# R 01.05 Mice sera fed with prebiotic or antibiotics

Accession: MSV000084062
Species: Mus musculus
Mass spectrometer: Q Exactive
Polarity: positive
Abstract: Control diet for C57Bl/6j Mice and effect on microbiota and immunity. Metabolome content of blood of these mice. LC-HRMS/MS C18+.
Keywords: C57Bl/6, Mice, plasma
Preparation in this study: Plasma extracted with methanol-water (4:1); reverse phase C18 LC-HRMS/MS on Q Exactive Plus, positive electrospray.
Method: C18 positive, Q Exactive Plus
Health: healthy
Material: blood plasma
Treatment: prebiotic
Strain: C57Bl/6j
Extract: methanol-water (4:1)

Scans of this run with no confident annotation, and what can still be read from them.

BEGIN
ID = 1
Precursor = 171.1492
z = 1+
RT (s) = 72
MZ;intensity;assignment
55.0187;0.06;C3H3O+
55.0550;0.36;C4H7+
56.0505;0.02;
57.0343;0.05;C3H5O+
67.0549;0.06;C5H7+
69.0707;0.17;C5H9+
71.0500;0.04;
72.0451;1.00;C3H6NO+
74.8943;0.02;
79.0550;0.06;C6H7+
81.0706;0.05;C6H9+
83.0500;0.04;C5H7O+
83.0861;0.28;C6H11+
89.0715;0.85;C3H9N2O+
93.0373;0.04;
93.0706;0.08;C7H9+
95.0861;0.03;
97.0652;0.06;C6H9O+
107.0861;0.07;C8H11+
111.0442;0.03;
111.0806;0.05;C7H11O+
125.0602;0.06;
125.0703;0.03;
130.0172;0.03;
143.0816;0.05;
153.0914;0.04;
157.0131;0.06;
171.1492;0.82;precursor
END
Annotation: C9H19N2O+; most likely C9H18N2O as [M+H]+. No structure assigned. Confidence 0.89.
Candidates for C9H18N2O [M+H]+, with the chance of each: 36% 3-Cyclohexyl-1,1-dimethylurea, CN(C)C(=O)NC1CCCCC1; 64% something else

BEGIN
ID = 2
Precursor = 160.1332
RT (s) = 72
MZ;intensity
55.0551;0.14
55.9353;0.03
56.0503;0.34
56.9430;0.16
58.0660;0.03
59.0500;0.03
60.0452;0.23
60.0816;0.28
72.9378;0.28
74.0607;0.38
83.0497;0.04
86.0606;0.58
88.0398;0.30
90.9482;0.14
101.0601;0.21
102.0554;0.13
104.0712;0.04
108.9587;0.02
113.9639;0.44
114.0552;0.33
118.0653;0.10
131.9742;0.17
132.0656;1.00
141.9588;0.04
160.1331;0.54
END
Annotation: Ion formula C8H18NO2+; adduct and structure open.

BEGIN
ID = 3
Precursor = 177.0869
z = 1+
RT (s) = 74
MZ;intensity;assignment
56.0503;0.90;C3H6N+
102.0554;1.00;C4H8NO2+
131.0193;0.04;
131.0816;0.04;C5H11N2O2+
159.0770;0.03;
160.0757;0.07;
177.0873;0.10;precursor
END
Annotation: Likely Ethylenediaminediacetic acid, O=C(O)CNCCNCC(=O)O (C6H12N2O4, [M+H]+). Likely class: Carboxylic acids and derivatives. Confidence 0.71.
Candidates for C6H12N2O4 [M+H]+, with the chance of each: 71% Ethylenediaminediacetic acid, O=C(O)CNCCNCC(=O)O; 11% 2-[2-aminoethyl(carboxymethyl)amino]acetic acid, NCCN(CC(=O)O)CC(=O)O; 18% something else

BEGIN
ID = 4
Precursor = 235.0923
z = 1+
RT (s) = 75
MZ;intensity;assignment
56.0503;0.90;C3H6N+
57.0709;0.02;
58.0659;0.03;
60.0451;0.04;
68.9302;0.03;
74.0607;0.05;C3H8NO+
86.0606;0.06;C4H8NO+
88.0400;0.05;C3H6NO2+
102.0554;1.00;C4H8NO2+
114.0550;0.05;C5H8NO2+
132.0655;0.25;C5H10NO3+
160.0605;0.25;C6H10NO4+
189.0870;0.17;C7H13N2O4+
217.0823;0.14;C8H13N2O5+
235.0923;0.36;precursor
END
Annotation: Likely Ethylenediaminetriacetic acid, O=C(O)CNCCN(CC(=O)O)CC(=O)O (C8H14N2O6, [M+H]+). Likely class: Carboxylic acids and derivatives. Confidence 0.71.
Candidates for C8H14N2O6 [M+H]+, with the chance of each: 71% Ethylenediaminetriacetic acid, O=C(O)CNCCN(CC(=O)O)CC(=O)O; 29% something else

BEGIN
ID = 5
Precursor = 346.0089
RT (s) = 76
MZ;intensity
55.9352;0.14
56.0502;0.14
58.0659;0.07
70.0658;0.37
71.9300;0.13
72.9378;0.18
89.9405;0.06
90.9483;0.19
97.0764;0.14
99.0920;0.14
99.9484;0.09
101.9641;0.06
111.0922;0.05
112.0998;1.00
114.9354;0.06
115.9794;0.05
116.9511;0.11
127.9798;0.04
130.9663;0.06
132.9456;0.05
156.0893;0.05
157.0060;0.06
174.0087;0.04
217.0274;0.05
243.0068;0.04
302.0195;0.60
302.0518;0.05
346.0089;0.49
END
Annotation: Reads as iron adduct ion (FeC10H14N2O8+). Confidence 0.67.

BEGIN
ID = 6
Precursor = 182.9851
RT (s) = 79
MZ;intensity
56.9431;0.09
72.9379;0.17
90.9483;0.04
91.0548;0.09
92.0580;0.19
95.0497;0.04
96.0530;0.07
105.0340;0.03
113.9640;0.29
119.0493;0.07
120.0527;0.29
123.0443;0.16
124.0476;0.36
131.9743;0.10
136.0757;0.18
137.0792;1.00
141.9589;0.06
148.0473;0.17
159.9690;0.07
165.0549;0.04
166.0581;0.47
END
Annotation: Reads as inorganic or metal-containing ion. This scan alone may not settle the call. Confidence 0.78.

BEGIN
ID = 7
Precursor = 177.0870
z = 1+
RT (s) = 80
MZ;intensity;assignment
56.0503;0.85;C3H6N+
102.0554;1.00;C4H8NO2+
131.0816;0.06;C5H11N2O2+
159.0772;0.02;
160.0757;0.32;
177.0871;0.10;precursor
END
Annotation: [M+H]+ of C6H12N2O4; best candidate, uncertain: Ethylenediaminediacetic acid, O=C(O)CNCCNCC(=O)O. Likely class: Carboxylic acids and derivatives. Confidence 0.59.
Candidates for C6H12N2O4 [M+H]+, with the chance of each: 59% Ethylenediaminediacetic acid, O=C(O)CNCCNCC(=O)O; 11% 2-[2-aminoethyl(carboxymethyl)amino]acetic acid, NCCN(CC(=O)O)CC(=O)O; 30% something else

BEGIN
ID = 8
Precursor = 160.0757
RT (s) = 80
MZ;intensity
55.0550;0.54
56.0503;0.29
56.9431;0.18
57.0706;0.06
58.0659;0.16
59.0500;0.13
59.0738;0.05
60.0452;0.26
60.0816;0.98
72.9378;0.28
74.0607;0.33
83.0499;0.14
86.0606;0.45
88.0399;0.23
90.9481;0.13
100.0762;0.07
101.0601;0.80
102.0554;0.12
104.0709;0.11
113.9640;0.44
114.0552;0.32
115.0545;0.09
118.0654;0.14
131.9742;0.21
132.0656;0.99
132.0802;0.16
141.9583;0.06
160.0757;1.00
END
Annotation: C10H10NO+; most likely C10H9NO as [M+H]+. No structure assigned.

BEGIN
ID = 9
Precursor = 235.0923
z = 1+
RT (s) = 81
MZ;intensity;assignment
56.0503;1.00;C3H6N+
57.0706;0.03;
58.0661;0.03;
60.0453;0.03;
68.9314;0.03;
74.0608;0.05;C3H8NO+
86.0607;0.07;C4H8NO+
88.0400;0.05;C3H6NO2+
102.0554;1.00;C4H8NO2+
114.0554;0.07;C5H8NO2+
131.9938;0.03;
132.0656;0.26;C5H10NO3+
160.0604;0.28;C6H10NO4+
189.0871;0.17;C7H13N2O4+
217.0819;0.14;C8H13N2O5+
235.0925;0.38;precursor
END
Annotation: Likely Ethylenediaminetriacetic acid, O=C(O)CNCCN(CC(=O)O)CC(=O)O (C8H14N2O6, [M+H]+). Likely class: Carboxylic acids and derivatives. Confidence 0.70.
Candidates for C8H14N2O6 [M+H]+, with the chance of each: 70% Ethylenediaminetriacetic acid, O=C(O)CNCCN(CC(=O)O)CC(=O)O; 30% something else

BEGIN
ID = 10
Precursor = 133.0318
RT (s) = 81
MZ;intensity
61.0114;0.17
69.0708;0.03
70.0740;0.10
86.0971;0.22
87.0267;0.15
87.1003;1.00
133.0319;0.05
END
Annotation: Mass differences fit CH2O2 to 87.0267.

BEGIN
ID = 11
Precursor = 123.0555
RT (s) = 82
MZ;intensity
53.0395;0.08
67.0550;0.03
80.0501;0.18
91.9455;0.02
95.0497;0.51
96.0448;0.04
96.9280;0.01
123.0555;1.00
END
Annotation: Ion formula C6H7N2O+; adduct and structure open.

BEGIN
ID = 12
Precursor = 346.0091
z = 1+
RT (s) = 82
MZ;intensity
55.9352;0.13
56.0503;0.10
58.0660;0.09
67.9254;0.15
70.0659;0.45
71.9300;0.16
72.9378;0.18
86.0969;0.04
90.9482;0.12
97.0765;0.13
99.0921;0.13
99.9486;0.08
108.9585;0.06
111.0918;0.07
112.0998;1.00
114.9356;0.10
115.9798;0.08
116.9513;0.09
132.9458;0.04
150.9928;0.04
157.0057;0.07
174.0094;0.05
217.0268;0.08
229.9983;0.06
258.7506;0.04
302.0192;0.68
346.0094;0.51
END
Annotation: Reads as iron adduct ion (FeC10H14N2O8+). Confidence 0.67.

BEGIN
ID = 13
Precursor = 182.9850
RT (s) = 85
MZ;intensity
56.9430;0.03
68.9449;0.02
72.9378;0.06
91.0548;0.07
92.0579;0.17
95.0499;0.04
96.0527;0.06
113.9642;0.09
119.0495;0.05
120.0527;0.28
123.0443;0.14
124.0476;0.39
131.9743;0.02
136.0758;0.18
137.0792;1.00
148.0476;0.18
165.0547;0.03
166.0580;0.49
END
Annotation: Reads as inorganic or metal-containing ion. This scan alone may not settle the call. Confidence 0.78.

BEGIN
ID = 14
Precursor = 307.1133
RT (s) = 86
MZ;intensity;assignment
56.0503;0.20;C3H6N+
59.0500;0.12;C3H7O+
60.0454;0.06;C2H6NO+
74.0065;0.04;
74.0606;0.14;C3H8NO+
76.0223;0.10;
76.0400;0.17;C2H6NO2+
84.0451;1.00;C4H6NO+
85.0403;0.04;
86.0606;0.34;C4H8NO+
88.0400;0.10;C3H6NO2+
100.0763;0.07;C5H10NO+
102.0555;0.18;C4H8NO2+
114.0553;0.14;C5H8NO2+
128.0711;0.08;C6H10NO2+
130.0501;0.43;C5H8NO3+
132.0657;0.36;C5H10NO3+
146.0810;0.15;C6H12NO3+
160.0605;0.47;C6H10NO4+
162.0219;0.04;
174.0761;0.39;C7H12NO4+
177.0330;0.10;
179.0488;0.06;
185.0384;0.05;
231.0433;0.11;
235.0207;0.05;C6H7N2O8+
243.0437;0.04;
307.1135;0.36;precursor
END
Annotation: C11H19N2O8+; most likely C11H18N2O8 as [M+H]+. No structure assigned. Confidence 0.71.
Candidates for C11H18N2O8 [M+H]+, with the chance of each: 20% CC(CN(CC(=O)O)CC(=O)O)N(CC(=O)O)CC(=O)O; 4% CC(C(=O)O)N(CCN(CC(=O)O)CC(=O)O)CC(=O)O; 76% something else

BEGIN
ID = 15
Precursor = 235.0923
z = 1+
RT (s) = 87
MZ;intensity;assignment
56.0503;1.00;C3H6N+
57.0708;0.03;
60.0453;0.05;C2H6NO+
74.0609;0.05;C3H8NO+
86.0607;0.08;C4H8NO+
88.0402;0.04;
102.0554;0.96;C4H8NO2+
114.0555;0.05;C5H8NO2+
132.0658;0.27;C5H10NO3+
160.0605;0.30;C6H10NO4+
189.0867;0.13;
217.0815;0.11;
235.0923;0.38;precursor
END
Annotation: Likely Ethylenediaminetriacetic acid, O=C(O)CNCCN(CC(=O)O)CC(=O)O (C8H14N2O6, [M+H]+). Likely class: Carboxylic acids and derivatives. Confidence 0.71.
Candidates for C8H14N2O6 [M+H]+, with the chance of each: 71% Ethylenediaminetriacetic acid, O=C(O)CNCCN(CC(=O)O)CC(=O)O; 29% something else

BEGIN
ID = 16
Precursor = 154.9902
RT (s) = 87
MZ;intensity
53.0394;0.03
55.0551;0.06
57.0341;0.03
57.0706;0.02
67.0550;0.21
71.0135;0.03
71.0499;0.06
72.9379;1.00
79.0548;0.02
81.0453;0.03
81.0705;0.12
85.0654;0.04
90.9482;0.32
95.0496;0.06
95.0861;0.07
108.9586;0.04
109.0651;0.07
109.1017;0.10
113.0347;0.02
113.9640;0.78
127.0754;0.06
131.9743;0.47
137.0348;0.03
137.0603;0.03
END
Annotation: Reads as iron adduct ion (FeC4H7N2O+). Confidence 0.95.

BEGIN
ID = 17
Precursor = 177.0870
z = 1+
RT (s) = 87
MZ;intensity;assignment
55.9353;0.06;
56.0503;0.89;C3H6N+
102.0554;1.00;C4H8NO2+
128.9513;0.04;
131.0815;0.06;C5H11N2O2+
146.9615;0.02;
159.0764;0.04;
160.0757;0.32;
177.0871;0.10;precursor
END
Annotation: [M+H]+ of C6H12N2O4; best candidate, uncertain: Ethylenediaminediacetic acid, O=C(O)CNCCNCC(=O)O. Likely class: Carboxylic acids and derivatives. Confidence 0.70.
Candidates for C6H12N2O4 [M+H]+, with the chance of each: 70% Ethylenediaminediacetic acid, O=C(O)CNCCNCC(=O)O; 11% 2-[2-aminoethyl(carboxymethyl)amino]acetic acid, NCCN(CC(=O)O)CC(=O)O; 19% something else

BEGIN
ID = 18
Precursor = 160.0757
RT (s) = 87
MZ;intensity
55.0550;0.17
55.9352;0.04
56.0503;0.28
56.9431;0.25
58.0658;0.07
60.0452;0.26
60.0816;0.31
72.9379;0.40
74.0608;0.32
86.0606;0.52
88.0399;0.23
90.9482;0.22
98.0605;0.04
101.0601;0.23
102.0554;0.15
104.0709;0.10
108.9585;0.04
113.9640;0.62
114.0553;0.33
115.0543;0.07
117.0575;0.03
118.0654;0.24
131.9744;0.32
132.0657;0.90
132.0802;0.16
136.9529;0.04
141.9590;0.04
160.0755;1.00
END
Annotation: Best ion formula, uncertain: C10H10NO+. This scan alone may not settle the call.

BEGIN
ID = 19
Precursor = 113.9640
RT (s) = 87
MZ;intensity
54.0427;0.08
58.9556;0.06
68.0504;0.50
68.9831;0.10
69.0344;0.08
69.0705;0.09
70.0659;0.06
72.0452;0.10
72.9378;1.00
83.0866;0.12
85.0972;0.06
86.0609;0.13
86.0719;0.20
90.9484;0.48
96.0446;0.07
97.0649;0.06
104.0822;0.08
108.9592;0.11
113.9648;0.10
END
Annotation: Reads as iron adduct ion (FeC2H4NO+). Confidence 0.97.
